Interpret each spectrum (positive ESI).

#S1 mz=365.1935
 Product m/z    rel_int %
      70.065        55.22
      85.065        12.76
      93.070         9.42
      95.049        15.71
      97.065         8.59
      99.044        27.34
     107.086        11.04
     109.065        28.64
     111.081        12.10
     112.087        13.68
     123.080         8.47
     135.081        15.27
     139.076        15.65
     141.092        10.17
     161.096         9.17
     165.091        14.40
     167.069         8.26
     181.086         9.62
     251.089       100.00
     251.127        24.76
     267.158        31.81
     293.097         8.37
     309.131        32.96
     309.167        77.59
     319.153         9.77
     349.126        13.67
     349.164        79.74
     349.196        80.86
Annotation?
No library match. No confident formula. Neutral losses: C4H8 to 309.131. Fragments with one fitting formula: 141.092 C8H13O2+, 135.081 C9H11O+, 123.080 C8H11O+, 112.087 C5H10N3+, 111.081 C7H11O+, 109.065 C7H9O+, 107.086 C8H11+, 99.044 C5H7O2+, 97.065 C6H9O+, 95.049 C6H7O+, 93.070 C7H9+, 85.065 C5H9O+, 70.065 C4H8N+. Often a marker: 70.065 (proline immonium); isomers are possible. Retention 2.9 min.

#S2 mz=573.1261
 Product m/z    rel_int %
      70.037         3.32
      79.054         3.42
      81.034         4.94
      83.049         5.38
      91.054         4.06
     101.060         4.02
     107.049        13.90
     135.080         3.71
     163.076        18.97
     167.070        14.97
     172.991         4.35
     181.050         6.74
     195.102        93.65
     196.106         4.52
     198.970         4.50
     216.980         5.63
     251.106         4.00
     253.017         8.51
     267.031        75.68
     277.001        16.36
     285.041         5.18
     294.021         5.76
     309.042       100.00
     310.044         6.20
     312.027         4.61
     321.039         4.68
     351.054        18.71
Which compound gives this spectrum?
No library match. No confident formula. Fragments with one fitting formula: 107.049 C7H7O+, 83.049 C5H7O+. Retention 2.8 min.

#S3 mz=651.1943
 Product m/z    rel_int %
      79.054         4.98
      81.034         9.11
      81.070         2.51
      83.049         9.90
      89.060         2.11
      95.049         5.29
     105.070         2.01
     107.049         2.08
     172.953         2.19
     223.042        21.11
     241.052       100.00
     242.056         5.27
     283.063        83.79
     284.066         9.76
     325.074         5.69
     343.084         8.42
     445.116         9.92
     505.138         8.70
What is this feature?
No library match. No confident formula. Fragments with one fitting formula: 95.049 C6H7O+, 83.049 C5H7O+, 81.034 C5H5O+. Retention 2.9 min.

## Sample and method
Acquired on: Q Exactive
Run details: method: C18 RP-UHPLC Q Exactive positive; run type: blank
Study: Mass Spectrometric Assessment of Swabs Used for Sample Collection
Keywords: Swab, metabolomics, GNPS, feces
Accession: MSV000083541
